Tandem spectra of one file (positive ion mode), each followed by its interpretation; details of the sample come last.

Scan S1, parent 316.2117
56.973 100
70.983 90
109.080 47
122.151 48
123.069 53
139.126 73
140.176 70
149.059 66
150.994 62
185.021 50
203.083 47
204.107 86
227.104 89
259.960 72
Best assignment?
Not annotated. Elutes at 2.6 min.

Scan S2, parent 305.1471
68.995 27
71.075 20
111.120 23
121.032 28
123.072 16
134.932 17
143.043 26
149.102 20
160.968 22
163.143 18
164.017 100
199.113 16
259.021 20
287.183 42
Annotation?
Tentative composition C14H22N2NaO4+. Another ion of the same compound would help confirm this. Much of the strong signal is not assigned to this ion. Elutes at 2.6 min.

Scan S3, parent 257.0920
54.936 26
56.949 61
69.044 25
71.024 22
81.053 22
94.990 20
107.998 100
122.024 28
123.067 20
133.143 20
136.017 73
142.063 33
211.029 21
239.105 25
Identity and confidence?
No confident match or formula. Elutes at 2.6 min.

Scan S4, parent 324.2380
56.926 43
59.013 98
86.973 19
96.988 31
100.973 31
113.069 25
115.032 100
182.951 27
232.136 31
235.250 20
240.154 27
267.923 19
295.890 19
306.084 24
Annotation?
Not annotated. Elutes at 2.6 min.

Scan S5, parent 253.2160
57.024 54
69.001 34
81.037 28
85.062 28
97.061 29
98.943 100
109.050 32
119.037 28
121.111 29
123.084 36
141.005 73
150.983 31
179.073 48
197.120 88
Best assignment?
No annotation. Elutes at 2.6 min.

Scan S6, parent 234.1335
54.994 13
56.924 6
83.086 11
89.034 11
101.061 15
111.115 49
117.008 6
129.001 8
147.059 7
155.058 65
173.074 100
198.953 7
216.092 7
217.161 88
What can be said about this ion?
Tentative composition C10H20NO5+. A better scan would help confirm this. Much of the strong signal is not assigned to this ion. Elutes at 2.6 min.

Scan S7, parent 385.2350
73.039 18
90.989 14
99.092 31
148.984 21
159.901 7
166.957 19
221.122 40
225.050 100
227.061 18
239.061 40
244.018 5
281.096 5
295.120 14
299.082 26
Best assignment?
Tentative composition C22H34NaO4+. Another ion of the same compound would help confirm this. Much of the strong signal is not assigned to this ion. Elutes at 2.6 min.

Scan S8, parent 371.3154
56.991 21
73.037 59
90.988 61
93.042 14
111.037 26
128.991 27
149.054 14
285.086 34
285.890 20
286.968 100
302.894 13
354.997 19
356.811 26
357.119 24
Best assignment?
Tentative composition C22H43O4+. Another ion of the same compound would help confirm this. Much of the strong signal is not assigned to this ion. Elutes at 2.6 min.

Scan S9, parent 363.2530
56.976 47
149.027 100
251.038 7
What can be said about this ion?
Tentative composition C22H35O4+. Much of the strong signal is not assigned to this ion. Elutes at 2.6 min.

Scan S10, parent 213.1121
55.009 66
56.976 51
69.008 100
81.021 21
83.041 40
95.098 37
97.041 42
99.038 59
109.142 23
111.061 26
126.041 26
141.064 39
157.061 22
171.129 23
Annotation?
Not annotated. Elutes at 2.6 min.

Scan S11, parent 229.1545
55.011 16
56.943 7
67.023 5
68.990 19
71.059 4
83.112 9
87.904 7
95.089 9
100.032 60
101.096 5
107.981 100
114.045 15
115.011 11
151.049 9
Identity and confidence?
Tentative composition C11H21N2O3+. A better scan would help confirm this. Elutes at 2.6 min.

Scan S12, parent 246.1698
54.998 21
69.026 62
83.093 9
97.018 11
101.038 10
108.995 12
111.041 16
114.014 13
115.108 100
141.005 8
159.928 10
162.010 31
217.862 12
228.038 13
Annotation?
Tentative composition C12H24NO4+. Much of the strong signal is not assigned to this ion. Elutes at 2.6 min.

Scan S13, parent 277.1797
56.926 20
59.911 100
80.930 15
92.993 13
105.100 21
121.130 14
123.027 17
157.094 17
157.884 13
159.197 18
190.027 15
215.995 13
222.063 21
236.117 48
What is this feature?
Tentative composition C17H25O3+. A better scan would help confirm this. Much of the strong signal is not assigned to this ion. Elutes at 2.6 min.

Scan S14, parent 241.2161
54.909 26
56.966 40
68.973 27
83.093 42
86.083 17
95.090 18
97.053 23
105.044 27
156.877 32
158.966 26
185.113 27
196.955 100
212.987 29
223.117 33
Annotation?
Tentative composition C15H29O2+. Much of the strong signal is not assigned to this ion. Elutes at 2.6 min.

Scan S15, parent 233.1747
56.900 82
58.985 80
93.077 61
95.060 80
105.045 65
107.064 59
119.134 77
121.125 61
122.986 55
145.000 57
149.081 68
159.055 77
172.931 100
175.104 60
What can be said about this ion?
Tentative composition C12H25O4+. Much of the strong signal is not assigned to this ion. Elutes at 2.6 min.

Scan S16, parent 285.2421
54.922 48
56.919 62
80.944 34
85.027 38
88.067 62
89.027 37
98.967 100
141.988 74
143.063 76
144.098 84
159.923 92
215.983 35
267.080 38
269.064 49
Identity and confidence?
No annotation. Elutes at 2.6 min.

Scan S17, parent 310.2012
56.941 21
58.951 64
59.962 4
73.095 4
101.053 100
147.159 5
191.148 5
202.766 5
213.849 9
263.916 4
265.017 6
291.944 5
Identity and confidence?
Tentative composition C17H28NO4+. Much of the strong signal is not assigned to this ion. Elutes at 2.6 min.

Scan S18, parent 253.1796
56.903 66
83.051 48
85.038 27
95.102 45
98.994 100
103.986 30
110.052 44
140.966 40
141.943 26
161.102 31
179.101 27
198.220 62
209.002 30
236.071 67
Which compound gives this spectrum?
Tentative composition C15H25O3+. A better scan would help confirm this. Much of the strong signal is not assigned to this ion. Elutes at 2.6 min.

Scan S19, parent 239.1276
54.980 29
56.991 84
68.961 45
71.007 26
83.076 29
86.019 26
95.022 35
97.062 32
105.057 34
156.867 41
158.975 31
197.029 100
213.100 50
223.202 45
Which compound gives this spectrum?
Unassigned. Elutes at 2.6 min.

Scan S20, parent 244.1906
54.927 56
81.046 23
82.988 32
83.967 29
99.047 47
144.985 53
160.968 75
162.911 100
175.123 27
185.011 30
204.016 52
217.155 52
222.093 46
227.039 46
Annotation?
Tentative composition C13H26NO3+. Much of the strong signal is not assigned to this ion. Elutes at 2.6 min.

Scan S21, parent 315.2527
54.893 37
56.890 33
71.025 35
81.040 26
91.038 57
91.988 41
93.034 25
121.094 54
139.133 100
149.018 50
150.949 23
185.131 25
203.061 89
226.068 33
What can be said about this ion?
Tentative composition C18H35O4+. Much of the strong signal is not assigned to this ion. Elutes at 2.6 min.

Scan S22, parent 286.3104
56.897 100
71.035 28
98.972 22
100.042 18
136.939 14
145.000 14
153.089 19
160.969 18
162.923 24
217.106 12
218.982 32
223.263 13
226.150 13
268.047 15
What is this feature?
Tentative composition C18H40NO+. Much of the strong signal is not assigned to this ion. Elutes at 2.6 min.

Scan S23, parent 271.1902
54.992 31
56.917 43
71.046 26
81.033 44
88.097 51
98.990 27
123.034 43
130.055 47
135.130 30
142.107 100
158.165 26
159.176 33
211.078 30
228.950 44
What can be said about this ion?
Not annotated. Elutes at 2.6 min.

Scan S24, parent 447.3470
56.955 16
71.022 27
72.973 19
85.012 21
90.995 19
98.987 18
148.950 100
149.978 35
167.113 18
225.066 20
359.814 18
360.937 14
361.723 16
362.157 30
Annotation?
Tentative composition C28H47O4+. Much of the strong signal is not assigned to this ion. Elutes at 2.6 min.

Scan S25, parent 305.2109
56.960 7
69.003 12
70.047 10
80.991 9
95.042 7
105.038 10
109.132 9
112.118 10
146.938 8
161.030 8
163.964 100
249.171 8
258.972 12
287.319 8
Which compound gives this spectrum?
Tentative composition C19H29O3+. Much of the strong signal is not assigned to this ion. Elutes at 2.6 min.

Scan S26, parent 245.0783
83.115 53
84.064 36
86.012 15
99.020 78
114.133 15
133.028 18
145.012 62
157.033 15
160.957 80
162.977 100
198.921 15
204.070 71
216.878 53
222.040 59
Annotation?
Tentative composition C12H14NaO4+. A better scan would help confirm this. Much of the strong signal is not assigned to this ion. Elutes at 2.6 min.

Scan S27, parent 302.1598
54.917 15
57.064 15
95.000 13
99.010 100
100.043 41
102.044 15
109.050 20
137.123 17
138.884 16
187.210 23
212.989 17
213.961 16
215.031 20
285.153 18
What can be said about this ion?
Composition C14H24NO6+; not identified further. A better scan would help confirm this. Much of the strong signal is not assigned to this ion. Elutes at 2.6 min.

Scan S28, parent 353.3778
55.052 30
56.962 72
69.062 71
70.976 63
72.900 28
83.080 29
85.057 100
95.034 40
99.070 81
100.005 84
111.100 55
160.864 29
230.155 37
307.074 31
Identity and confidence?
Unassigned. Elutes at 2.6 min.

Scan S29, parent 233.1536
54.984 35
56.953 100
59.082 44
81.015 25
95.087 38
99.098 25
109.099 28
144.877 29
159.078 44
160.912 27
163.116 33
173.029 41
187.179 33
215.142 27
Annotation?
Tentative composition C15H21O2+. Much of the strong signal is not assigned to this ion. Elutes at 2.6 min.

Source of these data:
Species: Homo sapiens
Instrument: Orbitrap Eclipse
Preparation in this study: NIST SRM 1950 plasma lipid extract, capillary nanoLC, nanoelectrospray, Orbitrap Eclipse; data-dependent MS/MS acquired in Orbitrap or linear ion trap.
Method: MS/MS in quadrupole linear ion trap
Material: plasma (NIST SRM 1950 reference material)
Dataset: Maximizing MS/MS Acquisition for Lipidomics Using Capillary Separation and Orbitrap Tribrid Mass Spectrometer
